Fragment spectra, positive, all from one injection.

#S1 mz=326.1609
strong (>30%): 326.1619 [C17H20N5O2+ precursor] 220.1194 [C10H14N5O+]
medium (5-30%): 181.0498 148.0617 [C6H6N5+] 107.0490 [C7H7O+] 81.0336 [C5H5O+]
weak (<5%): 308.0258 221.1221 127.0395
Call: Best ion formula, uncertain: C17H20N5O2+. Estimated probability 0.67. RT 1.8 min.
Chance of each structure for C17H19N5O2 [M+H]+: 4-[[[9-(oxan-2-yl)purin-6-yl]amino]methyl]phenol, Oc1ccc(CNc2ncnc3c2ncn3C2CCCCO2)cc1, p=43%; 2-[[[9-(oxan-2-yl)purin-6-yl]amino]methyl]phenol, Oc1ccccc1CNc1ncnc2c1ncn2C1CCCCO1, p=3%; something else, p=54%

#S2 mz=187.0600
strong (>30%): 155.0340 [C7H7O4+ (loss of CH4O)] 127.0390 [C6H7O3+ (loss of C2H4O2)]
medium (5-30%): 159.0805 156.0376 141.0547 [C7H9O3+ (loss of CH2O2)] 109.0285 [C6H5O2+ (loss of C2H6O3)] 99.0805 [C6H11O+ (loss of C2O4)] 90.0552 74.0240
weak (<5%): 159.1165 131.0856 115.1117 88.0217
Call: Likely formula C8H10O5 ([M+H]+, ion C8H11O5+). This scan alone may not settle the call. Estimated probability 0.90. RT 1.8 min.

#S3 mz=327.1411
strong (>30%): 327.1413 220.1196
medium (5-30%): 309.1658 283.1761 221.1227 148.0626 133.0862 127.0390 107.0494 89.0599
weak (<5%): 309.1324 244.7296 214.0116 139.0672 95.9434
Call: Best ion formula, uncertain: C14H24NaO7+. The call may need more than this one scan. RT 1.7 min.

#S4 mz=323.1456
strong (>30%): 323.1473 [C15H24NaO6+ precursor]
medium (5-30%): 305.1363 [C15H22NaO5+ (loss of H2O)]
weak (<5%): 265.1053 [C12H18NaO5+ (loss of C3H6O)] 194.2001 156.1581 69.9589 50.0029
Call: Best ion formula, uncertain: C15H24NaO6+. Estimated probability 0.68. RT 1.7 min.

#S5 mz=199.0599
strong (>30%): 140.0468 [C7H8O3+•]
medium (5-30%): 181.1335 181.0495 [C9H9O4+ (loss of H2O)] 171.1173 156.0936 155.0702 [C8H11O3+ (loss of CO2)] 123.0441 [C7H7O2+ (loss of C2H4O3)] 95.0493 [C6H7O+] 74.0967
Call: [M+H]+ of C9H10O5, probably Syringic acid, COc1cc(C(=O)O)cc(OC)c1O. Estimated probability 0.79. RT 1.7 min.
Chance of each structure for C9H10O5 [M+H]+: Syringic acid, COc1cc(C(=O)O)cc(OC)c1O, p=79%; something else, p=21%

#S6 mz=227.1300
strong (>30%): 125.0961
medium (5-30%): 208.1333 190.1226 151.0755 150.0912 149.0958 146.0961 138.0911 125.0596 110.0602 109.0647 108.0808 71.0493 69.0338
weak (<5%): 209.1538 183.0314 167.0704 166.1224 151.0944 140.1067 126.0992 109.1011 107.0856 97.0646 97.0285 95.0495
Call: Fragments with one fitting formula: 146.0961 C10H12N+, 108.0808 C7H10N+, 69.0338 C4H5O+. RT 1.8 min.

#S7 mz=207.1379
strong (>30%): 207.1373 [C13H19O2+ precursor] 189.0909 162.0543 161.0596 149.0963 147.0805 [C10H11O+ (loss of C3H8O)]
medium (5-30%): 190.1226 189.1276 [C13H17O+ (loss of H2O)] 179.1068 [C11H15O2+ (loss of C2H4)] 179.0700 165.1277 [C11H17O+ (loss of C2H2O)] 165.0910 [C10H13O2+ (loss of C3H6)] 161.0964 [C11H13O+ (loss of C2H6O)] 157.0647 151.0756 [C9H11O2+ (loss of C4H8)] 138.0918 133.1009 131.0852 [C10H11+ (loss of C3H8O2)] 129.0701 [C10H9+ (loss of C3H10O2)] 123.0803 123.0441 [C7H7O2+ (loss of C6H12)] 121.1013 121.0644 [C8H9O+ (loss of C5H10O)] 119.0856 [C9H11+ (loss of C4H8O2)] 109.0647 [C7H9O+ (loss of C6H10O)] 105.0698 [C8H9+] 99.0442 [C5H7O2+]
weak (<5%): 149.0601 [C9H9O2+ (loss of C4H10)] 147.1168 [C11H15+ (loss of C2H4O2)] 145.1012 [C11H13+ (loss of C2H6O2)] 143.0861 [C11H11+ (loss of C2H8O2)] 143.0495 137.0598 [C8H9O2+ (loss of C5H10)] 135.0802 107.0852 [C8H11+] 93.0696 [C7H9+]
Call: Likely formula C13H18O2 ([M+H]+, ion C13H19O2+). Estimated probability 0.75. RT 1.7 min.

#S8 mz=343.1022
strong (>30%): 181.0495 [C9H9O4+]
medium (5-30%): 325.0915 [C15H17O8+ (loss of H2O)] 155.0704 [C8H11O3+] 140.0468 109.0284 [C6H5O2+] 85.0285 [C4H5O2+] 81.0337 [C5H5O+] 69.0338 [C4H5O+]
weak (<5%): 199.0604 182.0533
Call: [M+H-H2O]+ of C15H20O10; a weak lead is COc1cc(C(=O)OCC2OC(O)C(O)C(O)C2O)cc(OC)c1O or something close to it. Estimated probability 0.59. RT 1.7 min.
Chance of each structure for C15H20O10 [M+H-H2O]+: COc1cc(C(=O)OCC2OC(O)C(O)C(O)C2O)cc(OC)c1O, p=59%; Benzoic acid + 1O, 2MeO, O-Hex, COc1cc(C(=O)OC2OC(CO)C(O)C(O)C2O)cc(OC)c1O, p=5%; something else, p=36%

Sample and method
Sample origin: Homo sapiens
Acquired on: Q Exactive
Preparation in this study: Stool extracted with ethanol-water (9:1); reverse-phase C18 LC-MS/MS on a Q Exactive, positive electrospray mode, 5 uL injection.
Time: visit 1
Method: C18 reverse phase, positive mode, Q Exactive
Material: stool
Extract: ethanol-water (9:1)
Treatment: sleep restriction/sleep loss
Study: ONR Primary - Stool
Tags: metabolomics, GNPS, Humans, Sleep
